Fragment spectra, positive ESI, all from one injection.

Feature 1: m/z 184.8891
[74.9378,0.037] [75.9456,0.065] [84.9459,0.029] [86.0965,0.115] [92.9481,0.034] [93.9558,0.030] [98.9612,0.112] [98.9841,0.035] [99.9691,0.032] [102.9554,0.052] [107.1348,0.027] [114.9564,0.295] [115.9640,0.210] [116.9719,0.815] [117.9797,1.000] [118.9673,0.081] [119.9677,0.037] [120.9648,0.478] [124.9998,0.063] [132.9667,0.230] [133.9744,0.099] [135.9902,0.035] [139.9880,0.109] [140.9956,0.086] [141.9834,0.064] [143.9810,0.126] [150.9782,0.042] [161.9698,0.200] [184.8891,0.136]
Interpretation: Likely inorganic or metal-containing ion. Observed at 719 s.

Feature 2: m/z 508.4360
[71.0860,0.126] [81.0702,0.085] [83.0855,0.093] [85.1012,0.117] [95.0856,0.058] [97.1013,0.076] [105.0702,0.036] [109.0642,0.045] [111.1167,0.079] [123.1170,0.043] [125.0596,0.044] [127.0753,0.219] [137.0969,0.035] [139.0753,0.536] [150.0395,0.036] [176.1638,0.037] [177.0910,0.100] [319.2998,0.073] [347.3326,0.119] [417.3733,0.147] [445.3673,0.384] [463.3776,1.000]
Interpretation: Best ion formula, uncertain: C31H58NO4+. Observed at 725 s.
Peaks: 71.0860 = C5H11+ | 81.0702 = C6H9+ | 83.0855 = C6H11+ | 85.1012 = C6H13+ | 95.0856 = C7H11+ | 97.1013 = C7H13+ | 109.0642 = C7H9O+ | 111.1167 = C8H15+ | 123.1170 = C9H15+ | 125.0596 = C7H9O2+ | 127.0753 = C7H11O2+ | 139.0753 = C8H11O2+ | 177.0910 = C11H13O2+ | 319.2998 = C22H39O+ | 417.3733 = C28H49O2+ (loss of C3H9NO2) | 445.3673 = C29H49O3+ (loss of C2H9NO) | 463.3776 = C29H51O4+ (loss of C2H7N)

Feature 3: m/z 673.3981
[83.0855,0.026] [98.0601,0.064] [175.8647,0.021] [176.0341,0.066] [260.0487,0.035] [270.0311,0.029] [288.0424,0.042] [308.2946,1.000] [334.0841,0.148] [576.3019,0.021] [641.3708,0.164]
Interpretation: Ranked ion formulas (unconfirmed): C37H58N2O7P+ (score 0.08, explains 85%). Precursor loses CH4O to 641.3708. Fragments with one fitting formula: 98.0601 C5H8NO+. Observed at 733 s.

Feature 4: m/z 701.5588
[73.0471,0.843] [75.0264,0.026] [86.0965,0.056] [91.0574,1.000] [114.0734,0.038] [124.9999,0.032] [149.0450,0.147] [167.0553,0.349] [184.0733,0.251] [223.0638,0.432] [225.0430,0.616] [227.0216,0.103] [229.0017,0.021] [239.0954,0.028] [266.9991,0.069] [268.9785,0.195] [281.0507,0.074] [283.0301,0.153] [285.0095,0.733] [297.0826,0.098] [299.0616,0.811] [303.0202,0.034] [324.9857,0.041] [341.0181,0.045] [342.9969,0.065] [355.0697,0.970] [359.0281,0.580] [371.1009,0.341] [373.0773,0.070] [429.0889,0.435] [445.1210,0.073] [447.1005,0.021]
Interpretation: Best ion formula, uncertain: C39H78N2O6P+. Observed at 738 s.

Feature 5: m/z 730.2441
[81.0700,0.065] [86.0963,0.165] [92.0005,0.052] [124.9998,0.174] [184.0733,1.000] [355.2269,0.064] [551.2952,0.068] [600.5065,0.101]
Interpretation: Fragments with one fitting formula: 86.0963 C5H12N+, 81.0700 C6H9+. Observed at 739 s.

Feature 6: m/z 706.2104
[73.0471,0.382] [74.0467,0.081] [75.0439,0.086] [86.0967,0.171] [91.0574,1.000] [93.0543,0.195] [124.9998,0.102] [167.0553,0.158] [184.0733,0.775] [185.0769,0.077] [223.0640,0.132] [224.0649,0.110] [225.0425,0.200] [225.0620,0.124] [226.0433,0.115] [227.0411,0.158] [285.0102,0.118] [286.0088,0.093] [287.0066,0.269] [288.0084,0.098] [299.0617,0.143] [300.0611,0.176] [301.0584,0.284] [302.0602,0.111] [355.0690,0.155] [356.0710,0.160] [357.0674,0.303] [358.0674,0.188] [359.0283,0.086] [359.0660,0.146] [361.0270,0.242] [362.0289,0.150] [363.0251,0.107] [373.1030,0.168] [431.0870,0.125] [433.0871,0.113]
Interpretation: Fragments with one fitting formula: 93.0543 C3H9O3+, 86.0967 C5H12N+, 75.0439 C3H7O2+. Observed at 739 s.

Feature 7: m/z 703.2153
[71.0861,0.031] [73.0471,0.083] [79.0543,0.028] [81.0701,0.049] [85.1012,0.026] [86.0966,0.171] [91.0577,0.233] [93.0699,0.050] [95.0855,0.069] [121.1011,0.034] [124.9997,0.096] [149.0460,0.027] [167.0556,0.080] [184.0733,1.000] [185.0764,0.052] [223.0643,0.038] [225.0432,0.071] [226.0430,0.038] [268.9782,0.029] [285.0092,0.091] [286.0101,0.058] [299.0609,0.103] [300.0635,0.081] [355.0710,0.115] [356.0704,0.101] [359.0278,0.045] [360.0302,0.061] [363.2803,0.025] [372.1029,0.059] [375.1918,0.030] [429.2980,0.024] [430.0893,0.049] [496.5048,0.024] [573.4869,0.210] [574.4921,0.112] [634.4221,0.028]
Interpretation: Fragments with one fitting formula: 95.0855 C7H11+, 93.0699 C7H9+, 86.0966 C5H12N+. Observed at 742 s.

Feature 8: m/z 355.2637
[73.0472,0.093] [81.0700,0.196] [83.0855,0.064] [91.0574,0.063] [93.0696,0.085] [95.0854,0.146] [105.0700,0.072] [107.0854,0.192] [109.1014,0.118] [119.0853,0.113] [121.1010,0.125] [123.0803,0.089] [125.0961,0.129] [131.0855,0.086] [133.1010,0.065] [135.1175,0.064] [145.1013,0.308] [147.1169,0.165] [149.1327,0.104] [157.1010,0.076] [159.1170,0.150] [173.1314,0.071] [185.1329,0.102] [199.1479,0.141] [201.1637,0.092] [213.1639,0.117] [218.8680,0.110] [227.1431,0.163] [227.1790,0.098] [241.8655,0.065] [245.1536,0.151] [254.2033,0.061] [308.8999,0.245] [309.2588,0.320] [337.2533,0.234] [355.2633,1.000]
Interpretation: [M+H-2H2O]+ of C24H38O4; best candidate, uncertain: 12-Ketolithocholic acid, CC(CCC(=O)O)C1CCC2C3CCC4CC(O)CCC4(C)C3CC(=O)C12C. Likely class: Steroids and steroid derivatives. Observed at 748 s.
Chance of each structure for C24H38O4 [M+H-2H2O]+: 12-Ketolithocholic acid, CC(CCC(=O)O)C1CCC2C3CCC4CC(O)CCC4(C)C3CC(=O)C12C 0.69 | 7beta-Hydroxy-12-oxo-5beta-cholan-24-oic Acid, CC(CCC(=O)O)C1CCC2C3C(O)CC4CCCCC4(C)C3CC(=O)C12C 0.06 | CC(CC(O)C(=O)O)C1CCC2C3CCC4CCCCC4(C)C3CC(=O)C12C 0.05 | 3alpha,7beta-Dihydroxy-5beta-chol-22-en-24-oic Acid, CC(C=CC(=O)O)C1CCC2C3C(O)CC4CC(O)CCC4(C)C3CCC12C 0.04 | none of these 0.16
Peaks: 81.0700 = C6H9+ | 83.0855 = C6H11+ | 93.0696 = C7H9+ | 95.0854 = C7H11+ | 105.0700 = C8H9+ | 107.0854 = C8H11+ | 109.1014 = C8H13+ | 119.0853 = C9H11+ | 121.1010 = C9H13+ | 123.0803 = C8H11O+ | 125.0961 = C8H13O+ | 131.0855 = C10H11+ | 133.1010 = C10H13+ | 135.1175 = C10H15+ | 145.1013 = C11H13+ | 147.1169 = C11H15+ | 149.1327 = C11H17+ | 157.1010 = C12H13+ | 159.1170 = C12H15+ | 185.1329 = C14H17+ | 199.1479 = C15H19+ | 201.1637 = C15H21+ | 213.1639 = C16H21+ | 227.1431 = C16H19O+ | 227.1790 = C17H23+ | 245.1536 = C16H21O2+ | 254.2033 = C19H26+• | 309.2588 = C23H33+ (loss of CH2O2) | 337.2533 = C24H33O+ (loss of H2O) | 355.2633 = C24H35O2+ precursor

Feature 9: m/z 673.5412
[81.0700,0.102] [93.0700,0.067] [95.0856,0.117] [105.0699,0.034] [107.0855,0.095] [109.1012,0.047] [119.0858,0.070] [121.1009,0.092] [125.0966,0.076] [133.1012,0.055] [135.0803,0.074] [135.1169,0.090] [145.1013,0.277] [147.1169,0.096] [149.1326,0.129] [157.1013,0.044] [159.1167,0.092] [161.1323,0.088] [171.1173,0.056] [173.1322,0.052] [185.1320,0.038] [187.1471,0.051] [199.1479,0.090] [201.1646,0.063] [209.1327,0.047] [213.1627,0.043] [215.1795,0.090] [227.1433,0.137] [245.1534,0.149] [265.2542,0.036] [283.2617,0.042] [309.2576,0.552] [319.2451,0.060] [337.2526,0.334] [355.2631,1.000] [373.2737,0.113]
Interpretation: C42H73O6+; most likely C42H72O6 as [M+H]+. No structure assigned. Observed at 749 s.
Chance of each structure for C42H72O6 [M+H]+: CCCCCCC(O)CCCCCCCCCCC(=O)OC1CCC2(C)C(CCC3C2CC(=O)C2(C)C(C(C)CCC(=O)O)CCC32)C1 (in silico) 0.09 | CCCCCCCCC=CCCCCCCCC(=O)OC1CCC2(C)C(C1)CC(O)C1C2CC(O)C2(C)C(C(C)CCC(=O)O)CCC12 0.03 | none of these 0.88
Peaks: 81.0700 = C6H9+ | 93.0700 = C7H9+ | 95.0856 = C7H11+ | 107.0855 = C8H11+ | 109.1012 = C8H13+ | 119.0858 = C9H11+ | 121.1009 = C9H13+ | 125.0966 = C8H13O+ | 133.1012 = C10H13+ | 135.0803 = C9H11O+ | 135.1169 = C10H15+ | 145.1013 = C11H13+ | 147.1169 = C11H15+ | 149.1326 = C11H17+ | 157.1013 = C12H13+ | 159.1167 = C12H15+ | 161.1323 = C12H17+ | 171.1173 = C13H15+ | 173.1322 = C13H17+ | 199.1479 = C15H19+ | 201.1646 = C15H21+ | 209.1327 = C16H17+ | 215.1795 = C16H23+ | 227.1433 = C16H19O+ | 245.1534 = C16H21O2+ | 309.2576 = C23H33+ | 337.2526 = C24H33O+ | 355.2631 = C24H35O2+ | 373.2737 = C24H37O3+

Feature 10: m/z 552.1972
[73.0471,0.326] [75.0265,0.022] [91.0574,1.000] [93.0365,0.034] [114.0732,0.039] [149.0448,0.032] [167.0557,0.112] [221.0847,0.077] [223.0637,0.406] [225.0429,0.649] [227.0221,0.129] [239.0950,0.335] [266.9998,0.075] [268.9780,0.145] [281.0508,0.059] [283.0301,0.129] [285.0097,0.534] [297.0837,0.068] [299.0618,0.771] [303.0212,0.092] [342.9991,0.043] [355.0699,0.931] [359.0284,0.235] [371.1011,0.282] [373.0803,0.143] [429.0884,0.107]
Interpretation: Likely siloxane background ion. Observed at 765 s.

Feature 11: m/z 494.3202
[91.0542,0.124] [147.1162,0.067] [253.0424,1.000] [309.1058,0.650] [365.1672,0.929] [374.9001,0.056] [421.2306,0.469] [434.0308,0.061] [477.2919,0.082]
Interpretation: Ranked ion formulas (unconfirmed): C30H44N3OS+ (score 0.45, explains 85%); C24H45N3NaO6+ (score 0.13, explains 85%). Fragments with one fitting formula: 91.0542 C7H7+. Observed at 768 s.

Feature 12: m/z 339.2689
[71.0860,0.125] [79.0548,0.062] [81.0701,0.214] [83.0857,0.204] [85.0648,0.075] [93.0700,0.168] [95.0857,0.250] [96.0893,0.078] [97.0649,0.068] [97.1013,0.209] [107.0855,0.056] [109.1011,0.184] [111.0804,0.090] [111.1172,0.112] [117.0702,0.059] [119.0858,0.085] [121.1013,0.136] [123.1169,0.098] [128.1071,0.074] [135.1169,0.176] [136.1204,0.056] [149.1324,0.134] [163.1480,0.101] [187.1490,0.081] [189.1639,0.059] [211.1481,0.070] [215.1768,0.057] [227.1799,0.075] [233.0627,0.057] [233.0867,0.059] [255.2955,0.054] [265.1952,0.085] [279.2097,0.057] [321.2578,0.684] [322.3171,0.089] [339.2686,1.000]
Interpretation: Best ion formula, uncertain: C24H35O+. Observed at 781 s.
Peaks: 71.0860 = C5H11+ | 79.0548 = C6H7+ | 81.0701 = C6H9+ | 83.0857 = C6H11+ | 85.0648 = C5H9O+ | 93.0700 = C7H9+ | 95.0857 = C7H11+ | 97.0649 = C6H9O+ | 97.1013 = C7H13+ | 107.0855 = C8H11+ | 109.1011 = C8H13+ | 111.0804 = C7H11O+ | 111.1172 = C8H15+ | 117.0702 = C9H9+ | 119.0858 = C9H11+ | 121.1013 = C9H13+ | 123.1169 = C9H15+ | 135.1169 = C10H15+ | 149.1324 = C11H17+ | 163.1480 = C12H19+ | 187.1490 = C14H19+ | 189.1639 = C14H21+ | 211.1481 = C16H19+ | 227.1799 = C17H23+ | 265.1952 = C20H25+ (loss of C4H10O) | 279.2097 = C21H27+ (loss of C3H8O) | 321.2578 = C24H33+ (loss of H2O) | 339.2686 = C24H35O+ precursor

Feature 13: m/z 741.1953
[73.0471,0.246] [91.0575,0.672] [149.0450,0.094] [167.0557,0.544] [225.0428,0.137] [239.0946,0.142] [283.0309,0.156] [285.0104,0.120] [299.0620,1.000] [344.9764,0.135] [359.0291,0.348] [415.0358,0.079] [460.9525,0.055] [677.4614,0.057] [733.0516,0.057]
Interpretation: Likely siloxane background ion. Observed at 790 s.

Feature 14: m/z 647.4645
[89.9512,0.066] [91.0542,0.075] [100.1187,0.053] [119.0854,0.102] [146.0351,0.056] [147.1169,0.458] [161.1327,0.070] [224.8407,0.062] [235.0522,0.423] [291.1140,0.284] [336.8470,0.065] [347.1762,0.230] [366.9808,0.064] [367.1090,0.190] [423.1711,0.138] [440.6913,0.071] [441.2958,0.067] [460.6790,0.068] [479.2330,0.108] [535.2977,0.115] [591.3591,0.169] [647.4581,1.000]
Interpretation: Ranked ion formulas (unconfirmed): C35H68O8P+ (score 0.32, explains 45%). Fragments with one fitting formula: 161.1327 C12H17+, 147.1169 C11H15+, 119.0854 C9H11+, 91.0542 C7H7+. Often a marker: 91.0542 (benzyl or tropylium); isomers are possible. Observed at 794 s.

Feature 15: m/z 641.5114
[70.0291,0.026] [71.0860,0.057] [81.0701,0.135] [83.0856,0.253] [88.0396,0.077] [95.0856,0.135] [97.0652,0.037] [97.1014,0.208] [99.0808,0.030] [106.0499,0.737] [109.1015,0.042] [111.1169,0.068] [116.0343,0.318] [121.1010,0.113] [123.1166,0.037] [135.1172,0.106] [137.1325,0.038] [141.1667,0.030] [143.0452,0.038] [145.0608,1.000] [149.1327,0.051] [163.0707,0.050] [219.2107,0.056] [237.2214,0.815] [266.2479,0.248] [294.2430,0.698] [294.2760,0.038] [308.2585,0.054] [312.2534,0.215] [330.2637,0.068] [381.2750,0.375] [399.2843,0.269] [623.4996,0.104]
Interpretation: C36H69N2O7+; most likely C36H68N2O7 as [M+H]+. No structure assigned. Likely class: Carboxylic acids and derivatives. Observed at 804 s.
Chance of each structure for C36H68N2O7 [M+H]+: CC(C)CCCCCCCCCCCC(=O)OC(CCCCCCCCCCC(C)C)CC(=O)NCC(=O)NC(CO)C(=O)O 0.10 | Topostin D (D640), CCCCCCCCCCCCCC(CC(=O)NCC(=O)NC(CO)C(=O)O)OC(=O)CCCCCCCCCCCC(C)C 0.08 | none of these 0.82
Peaks: 71.0860 = C5H11+ | 81.0701 = C6H9+ | 83.0856 = C6H11+ | 88.0396 = C3H6NO2+ | 95.0856 = C7H11+ | 97.1014 = C7H13+ | 106.0499 = C3H8NO3+ | 109.1015 = C8H13+ | 111.1169 = C8H15+ | 116.0343 = C4H6NO3+ | 121.1010 = C9H13+ | 135.1172 = C10H15+ | 145.0608 = C5H9N2O3+ | 149.1327 = C11H17+ | 163.0707 = C5H11N2O4+ | 219.2107 = C16H27+ | 237.2214 = C16H29O+ | 266.2479 = C17H32NO+ | 294.2430 = C18H32NO2+ | 308.2585 = C19H34NO2+ | 312.2534 = C18H34NO3+ | 330.2637 = C18H36NO4+ | 381.2750 = C21H37N2O4+ | 399.2843 = C21H39N2O5+ | 623.4996 = C36H67N2O6+ (loss of H2O)

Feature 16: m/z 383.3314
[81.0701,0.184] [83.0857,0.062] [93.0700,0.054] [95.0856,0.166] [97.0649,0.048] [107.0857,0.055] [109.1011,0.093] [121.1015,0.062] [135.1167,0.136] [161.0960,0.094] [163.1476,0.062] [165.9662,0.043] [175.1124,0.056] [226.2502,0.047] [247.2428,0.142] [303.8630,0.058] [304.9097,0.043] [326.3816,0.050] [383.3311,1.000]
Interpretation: C27H43O+; most likely C27H42O as [M+H]+. No structure assigned. Likely class: Steroids and steroid derivatives. Observed at 807 s.
Chance of each structure for C27H42O [M+H]+: CC(C)CCCC(C)C1CCC2C3=CC=C4CC(=O)CCC4(C)C3CCC21C 0.30 | none of these 0.70
Peaks: 81.0701 = C6H9+ | 83.0857 = C6H11+ | 93.0700 = C7H9+ | 95.0856 = C7H11+ | 97.0649 = C6H9O+ | 107.0857 = C8H11+ | 109.1011 = C8H13+ | 121.1015 = C9H13+ | 135.1167 = C10H15+ | 161.0960 = C11H13O+ | 163.1476 = C12H19+ | 175.1124 = C12H15O+ | 247.2428 = C18H31+ | 383.3311 = C27H43O+ precursor

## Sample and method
The study covers: Homo sapiens, Solanum lycopersicum
MS platform: Q Exactive
Group: mixture percent fecal 1_fecal 2_tomato_serum: 0_25_0_75
Material: mixture of extracts
Extract: 70/30 methanol/water, SPE
Method: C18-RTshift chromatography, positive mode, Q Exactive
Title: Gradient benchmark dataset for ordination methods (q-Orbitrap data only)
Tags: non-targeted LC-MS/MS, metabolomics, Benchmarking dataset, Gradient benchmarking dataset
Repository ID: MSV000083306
